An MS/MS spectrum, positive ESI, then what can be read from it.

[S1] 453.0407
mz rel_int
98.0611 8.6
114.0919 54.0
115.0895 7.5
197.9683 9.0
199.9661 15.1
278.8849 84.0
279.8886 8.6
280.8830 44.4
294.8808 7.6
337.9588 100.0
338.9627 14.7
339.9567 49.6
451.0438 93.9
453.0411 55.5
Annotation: Reads as inorganic or metal-containing ion. Observed at 5.4 min.

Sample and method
Organism: Verongula (sponge)
Extract: dichloromethane-methanol (1:1)
Material: frozen sponge tissue
Method: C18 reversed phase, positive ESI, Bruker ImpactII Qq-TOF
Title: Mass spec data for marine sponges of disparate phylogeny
Keywords: Marine sponge, Natural products
